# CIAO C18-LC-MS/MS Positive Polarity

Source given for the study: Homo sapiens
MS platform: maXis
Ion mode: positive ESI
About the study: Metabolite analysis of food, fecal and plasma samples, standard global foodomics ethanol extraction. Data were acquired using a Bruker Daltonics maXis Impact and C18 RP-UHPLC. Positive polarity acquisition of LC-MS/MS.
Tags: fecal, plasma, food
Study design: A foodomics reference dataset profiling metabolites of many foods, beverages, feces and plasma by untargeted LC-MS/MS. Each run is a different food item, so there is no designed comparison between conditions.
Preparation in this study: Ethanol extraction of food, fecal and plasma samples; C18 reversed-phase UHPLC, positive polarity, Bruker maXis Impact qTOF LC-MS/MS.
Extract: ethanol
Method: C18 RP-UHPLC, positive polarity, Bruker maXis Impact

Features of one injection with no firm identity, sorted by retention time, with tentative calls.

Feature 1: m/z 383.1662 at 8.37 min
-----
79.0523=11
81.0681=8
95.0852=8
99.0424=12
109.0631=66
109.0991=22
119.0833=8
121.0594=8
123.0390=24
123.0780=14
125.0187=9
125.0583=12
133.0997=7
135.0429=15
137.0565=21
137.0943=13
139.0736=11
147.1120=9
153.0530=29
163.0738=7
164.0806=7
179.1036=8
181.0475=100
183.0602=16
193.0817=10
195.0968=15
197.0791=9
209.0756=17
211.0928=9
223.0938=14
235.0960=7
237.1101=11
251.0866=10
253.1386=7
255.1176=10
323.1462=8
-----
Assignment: Ion formula probably C19H27O8+. The call may need more than this one scan.

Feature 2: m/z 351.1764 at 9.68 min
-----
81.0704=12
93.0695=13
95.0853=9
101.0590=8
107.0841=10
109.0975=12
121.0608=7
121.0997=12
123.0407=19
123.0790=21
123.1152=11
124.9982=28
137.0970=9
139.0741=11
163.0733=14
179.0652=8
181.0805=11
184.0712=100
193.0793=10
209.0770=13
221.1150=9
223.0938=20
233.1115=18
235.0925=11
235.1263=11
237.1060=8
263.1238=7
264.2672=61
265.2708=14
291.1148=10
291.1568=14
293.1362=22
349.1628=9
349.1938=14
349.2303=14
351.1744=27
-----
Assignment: Fragments with one fitting formula: 95.0853 C7H11+, 93.0695 C7H9+, 81.0704 C6H9+.

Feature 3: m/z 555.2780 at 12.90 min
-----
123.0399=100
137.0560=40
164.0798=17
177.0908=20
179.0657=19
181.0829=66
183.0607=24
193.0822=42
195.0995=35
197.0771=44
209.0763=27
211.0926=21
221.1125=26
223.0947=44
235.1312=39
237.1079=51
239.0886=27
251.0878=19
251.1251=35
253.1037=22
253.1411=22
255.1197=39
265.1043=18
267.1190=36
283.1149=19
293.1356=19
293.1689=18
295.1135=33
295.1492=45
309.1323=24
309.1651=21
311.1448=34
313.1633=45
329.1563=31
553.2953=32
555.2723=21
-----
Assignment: Tentative formulas, best first: C26H44NaO11+ (96% of fragment height).

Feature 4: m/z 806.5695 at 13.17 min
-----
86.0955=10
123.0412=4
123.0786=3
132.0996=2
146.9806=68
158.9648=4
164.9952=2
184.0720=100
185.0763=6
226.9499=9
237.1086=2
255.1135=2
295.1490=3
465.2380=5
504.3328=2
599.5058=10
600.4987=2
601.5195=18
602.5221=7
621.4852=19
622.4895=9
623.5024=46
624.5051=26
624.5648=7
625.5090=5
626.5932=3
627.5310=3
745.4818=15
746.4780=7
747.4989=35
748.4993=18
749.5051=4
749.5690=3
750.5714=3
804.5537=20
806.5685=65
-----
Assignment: Ion C46H81NO8P+, likely [M+H]+ of C46H80NO8P; structure open. Likely class: Glycerophospholipids.
